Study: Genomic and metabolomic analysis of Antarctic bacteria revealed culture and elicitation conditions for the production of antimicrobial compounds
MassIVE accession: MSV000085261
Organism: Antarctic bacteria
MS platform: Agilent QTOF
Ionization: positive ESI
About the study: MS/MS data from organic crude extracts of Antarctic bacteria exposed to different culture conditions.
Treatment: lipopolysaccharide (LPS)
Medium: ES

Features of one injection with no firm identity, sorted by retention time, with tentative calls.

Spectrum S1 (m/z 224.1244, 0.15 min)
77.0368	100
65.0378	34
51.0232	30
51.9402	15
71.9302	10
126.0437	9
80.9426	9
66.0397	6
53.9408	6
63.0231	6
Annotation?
Candidate ion formulas, none certain: C13H16F2N+, score 0.26.

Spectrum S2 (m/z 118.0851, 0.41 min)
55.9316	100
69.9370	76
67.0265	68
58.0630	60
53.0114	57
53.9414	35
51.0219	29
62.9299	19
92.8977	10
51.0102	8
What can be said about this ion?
Composition C5H12NO2+; not identified further. A better scan would help confirm this. Much of the strong signal is not assigned to this ion.

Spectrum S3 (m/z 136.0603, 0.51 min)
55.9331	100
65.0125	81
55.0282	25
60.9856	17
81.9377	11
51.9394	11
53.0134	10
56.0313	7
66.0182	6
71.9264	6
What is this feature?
Best ion formula, uncertain: C5H6N5+. Much of the strong signal is not assigned to this ion.

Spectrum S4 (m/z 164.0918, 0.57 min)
66.0201	100
52.0202	37
65.0100	32
51.0235	32	C4H3+
53.0137	27	C2HN2+
60.9867	21
55.9327	19
68.0333	18
67.0271	17
80.0360	16
What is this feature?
Tentatively 6-dimethylaminopurine, CN(C)c1ncnc2nc[nH]c12 (C7H9N5, [M+H]+). A better scan would help confirm this.
Possible structures (probability): 6-dimethylaminopurine, CN(C)c1ncnc2nc[nH]c12 as [M+H]+ (0.54); 3,9-dimethyladenine, Cn1cnc2c(N)nc[n+](C)c21 as [M]+ (0.03); other (0.43)

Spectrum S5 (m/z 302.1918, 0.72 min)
84.0809	100	C5H10N+
79.0528	70	C6H7+
81.0684	61	C6H9+
58.0640	57	C3H8N+
67.0527	27	C5H7+
55.0551	24	C4H7+
73.0279	22	C3H5O2+
55.0168	20	C3H3O+
94.0649	17	C6H8N+
85.0608	17
Which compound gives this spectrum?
Ion C15H28NO5+, likely [M+H]+ of C15H27NO5; structure open.
Possible structures for C15H27NO5 [M+H]+ (probability): CC1(C)CC(OC(=O)CCC(=O)O)CC(C)(C)N1CCO (0.11); CC1(C)CC(O)CC(C)(C)N1CCOC(=O)CCC(=O)O (0.04); other (0.85)

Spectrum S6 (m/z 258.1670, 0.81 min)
58.0639	100	C3H8N+
79.0552	24	C6H7+
59.0660	19
81.0694	12	C6H9+
172.0755	10
56.0551	10
103.0487	6
Identity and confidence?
Best ion formula, uncertain: C13H24NO4+. A better scan would help confirm this.

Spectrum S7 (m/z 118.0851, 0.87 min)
58.0653	100	C3H8N+ (loss of C2H4O2)
51.0239	37	C4H3+ (loss of CH9NO2)
56.0463	13
58.2160	4
Which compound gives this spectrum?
Composition C5H12NO2+; not identified further.

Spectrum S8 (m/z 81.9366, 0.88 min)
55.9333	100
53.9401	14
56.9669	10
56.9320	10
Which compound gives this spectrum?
Likely inorganic or metal-containing ion.

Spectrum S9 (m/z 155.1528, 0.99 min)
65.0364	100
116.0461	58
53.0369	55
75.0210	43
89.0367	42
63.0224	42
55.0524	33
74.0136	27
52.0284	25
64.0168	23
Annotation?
Composition C9H19N2+; not identified further. A better scan would help confirm this. Much of the strong signal is not assigned to this ion.

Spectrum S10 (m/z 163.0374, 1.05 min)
63.0222	100	C5H3+
51.0229	78	C4H3+
91.0518	12
56.9618	10
50.0137	9
53.0389	7
55.9337	6
66.0197	5
89.0394	3
65.0401	2
Identity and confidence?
Best ion formula, uncertain: C9H7O3+.

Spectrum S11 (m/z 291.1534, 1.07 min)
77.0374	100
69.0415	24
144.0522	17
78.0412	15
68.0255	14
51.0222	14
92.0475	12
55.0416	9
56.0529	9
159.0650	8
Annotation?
Candidate ion formulas, none certain: C12H23N2O6+, score 0.16.

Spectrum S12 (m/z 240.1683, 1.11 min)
56.0489	100	C3H6N+
84.0422	44
56.0136	23	C2H2NO+
58.0630	11
166.0587	5
53.0379	5	C4H5+
182.0573	5
91.0539	4	C7H7+
103.0532	4
57.0426	4
What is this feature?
Best ion formula, uncertain: C12H22N3O2+. A better scan would help confirm this.

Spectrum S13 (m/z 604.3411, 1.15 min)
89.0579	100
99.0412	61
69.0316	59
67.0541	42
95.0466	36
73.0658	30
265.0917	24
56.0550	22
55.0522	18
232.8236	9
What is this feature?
Small ions: 89.0579 C4H9O2+, 73.0658 C4H9O+, 67.0541 C5H7+. Often a marker: 89.0579 (polyethylene glycol unit); isomers are possible. Candidate ion formulas, none certain: C31H51NNaO9+, score 0.15.

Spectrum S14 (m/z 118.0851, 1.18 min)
58.0647	100	C3H8N+ (loss of C2H4O2)
76.0024	35
51.0235	31	C4H3+ (loss of CH9NO2)
55.9327	30
50.0146	11
62.9765	4
Identity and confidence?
Best ion formula, uncertain: C5H12NO2+.

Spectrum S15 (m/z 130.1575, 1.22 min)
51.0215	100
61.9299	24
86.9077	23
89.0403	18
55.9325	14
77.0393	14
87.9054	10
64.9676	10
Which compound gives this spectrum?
Best ion formula, uncertain: C8H20N+. A better scan would help confirm this.

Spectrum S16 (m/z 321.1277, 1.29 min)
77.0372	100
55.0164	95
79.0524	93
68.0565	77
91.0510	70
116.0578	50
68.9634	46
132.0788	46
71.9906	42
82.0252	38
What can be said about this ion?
Small ions: 55.0164 C3H3O+.

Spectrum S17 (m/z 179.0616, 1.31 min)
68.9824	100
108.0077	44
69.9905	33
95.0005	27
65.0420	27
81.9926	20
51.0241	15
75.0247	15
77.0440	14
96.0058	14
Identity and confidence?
Composition C9H11N2S+; not identified further. A better scan would help confirm this. Much of the strong signal is not assigned to this ion.

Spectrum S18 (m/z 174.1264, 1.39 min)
77.0378	100	C6H5+ (loss of C6H11N)
51.0222	80	C4H3+
65.0374	79	C5H5+
89.0371	51	C7H5+ (loss of C5H11N)
90.0438	44
91.0541	38	C7H7+ (loss of C5H9N)
115.0547	32	C9H7+ (loss of C3H9N)
75.0230	28
117.0571	25
63.0220	23	C5H3+
Identity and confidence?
Tentatively 2,2,4-Trimethyl-1,2-dihydroquinoline, CC1=CC(C)(C)Nc2ccccc21 (C12H15N, [M+H]+).
Possible structures for C12H15N [M+H]+ (probability): 2,2,4-Trimethyl-1,2-dihydroquinoline, CC1=CC(C)(C)Nc2ccccc21 (0.55); other (0.45)

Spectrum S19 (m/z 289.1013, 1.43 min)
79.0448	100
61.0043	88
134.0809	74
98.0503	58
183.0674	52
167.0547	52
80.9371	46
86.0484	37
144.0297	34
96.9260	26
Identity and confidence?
Small ions: 134.0809 C5H12NO3+.

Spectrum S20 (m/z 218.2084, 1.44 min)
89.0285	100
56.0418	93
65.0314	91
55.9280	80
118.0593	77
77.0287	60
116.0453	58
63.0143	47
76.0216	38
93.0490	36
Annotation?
Best ion formula, uncertain: C12H28NO2+. A better scan would help confirm this. Much of the strong signal is not assigned to this ion.

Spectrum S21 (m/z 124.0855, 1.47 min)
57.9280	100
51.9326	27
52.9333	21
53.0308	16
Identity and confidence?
Likely inorganic or metal-containing ion. A better scan would help confirm this.

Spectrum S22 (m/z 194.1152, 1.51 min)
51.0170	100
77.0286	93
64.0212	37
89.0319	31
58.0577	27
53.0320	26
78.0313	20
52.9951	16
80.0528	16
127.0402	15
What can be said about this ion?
Best ion formula, uncertain: C11H16NO2+. A better scan would help confirm this. Much of the strong signal is not assigned to this ion.

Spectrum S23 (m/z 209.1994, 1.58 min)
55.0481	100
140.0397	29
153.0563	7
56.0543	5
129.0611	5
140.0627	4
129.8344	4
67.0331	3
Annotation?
Best ion formula, uncertain: C13H25N2+. A better scan would help confirm this. Much of the strong signal is not assigned to this ion.

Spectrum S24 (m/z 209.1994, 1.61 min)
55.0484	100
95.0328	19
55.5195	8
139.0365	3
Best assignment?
Best ion formula, uncertain: C13H25N2+. A better scan would help confirm this. Much of the strong signal is not assigned to this ion.

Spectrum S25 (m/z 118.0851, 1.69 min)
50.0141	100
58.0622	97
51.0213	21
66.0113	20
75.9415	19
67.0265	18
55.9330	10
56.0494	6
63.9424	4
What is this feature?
Composition C5H12NO2+; not identified further. A better scan would help confirm this. Much of the strong signal is not assigned to this ion.

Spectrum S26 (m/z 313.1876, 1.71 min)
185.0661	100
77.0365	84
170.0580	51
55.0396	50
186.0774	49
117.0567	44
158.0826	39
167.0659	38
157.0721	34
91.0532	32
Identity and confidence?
Best ion formula, uncertain: C19H25N2O2+. A better scan would help confirm this. Much of the strong signal is not assigned to this ion.

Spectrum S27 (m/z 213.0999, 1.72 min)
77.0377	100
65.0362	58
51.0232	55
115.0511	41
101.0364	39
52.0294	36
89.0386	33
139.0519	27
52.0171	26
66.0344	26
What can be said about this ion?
Best ion formula, uncertain: C13H13N2O+. A better scan would help confirm this. Much of the strong signal is not assigned to this ion.

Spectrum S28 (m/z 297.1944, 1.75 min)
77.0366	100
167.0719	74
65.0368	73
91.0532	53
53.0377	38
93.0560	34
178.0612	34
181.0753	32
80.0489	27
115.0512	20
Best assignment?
Ion C19H25N2O+, likely [M+H]+ of C19H24N2O; structure open.

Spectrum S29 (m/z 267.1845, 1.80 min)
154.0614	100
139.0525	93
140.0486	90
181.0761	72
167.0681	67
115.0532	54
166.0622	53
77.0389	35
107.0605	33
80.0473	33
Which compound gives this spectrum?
Reads as calcium adduct ion (CaC14H29NO+).

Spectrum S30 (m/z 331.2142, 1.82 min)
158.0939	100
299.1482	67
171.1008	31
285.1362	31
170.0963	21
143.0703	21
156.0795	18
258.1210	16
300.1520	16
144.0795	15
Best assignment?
Best ion formula, uncertain: C23H27N2+. A better scan would help confirm this. Much of the strong signal is not assigned to this ion.

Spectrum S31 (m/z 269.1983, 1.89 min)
80.0487	100	C5H6N+
107.0597	57	C6H7N2+
93.0548	52
168.0742	41
167.0705	34
65.0374	31	C5H5+
81.0525	28
53.0380	22	C4H5+
117.0548	21
66.0451	20
Annotation?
Ion C18H25N2+, likely [M+H]+ of C18H24N2; structure open. A better scan would help confirm this.
Possible structures for C18H24N2 [M+H]+ (probability): 6PPD, CC(C)CC(C)Nc1ccc(Nc2ccccc2)cc1 (0.22); 4-N-hexan-2-yl-1-N-phenylbenzene-1,4-diamine, CCCCC(C)Nc1ccc(Nc2ccccc2)cc1 (0.11); other (0.67)

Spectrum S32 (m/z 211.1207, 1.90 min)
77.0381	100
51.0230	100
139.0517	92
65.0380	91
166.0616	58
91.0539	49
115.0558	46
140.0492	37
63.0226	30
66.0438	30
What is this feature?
Composition C14H15N2+; not identified further. A better scan would help confirm this. Much of the strong signal is not assigned to this ion.

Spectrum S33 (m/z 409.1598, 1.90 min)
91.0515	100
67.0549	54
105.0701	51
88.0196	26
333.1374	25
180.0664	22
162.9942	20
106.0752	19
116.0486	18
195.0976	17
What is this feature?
Small ions: 105.0701 C8H9+, 67.0549 C5H7+.

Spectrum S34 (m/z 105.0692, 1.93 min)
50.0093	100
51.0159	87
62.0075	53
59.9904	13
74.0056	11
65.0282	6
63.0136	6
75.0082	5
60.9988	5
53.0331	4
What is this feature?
Composition C8H9+; not identified further. Much of the strong signal is not assigned to this ion.
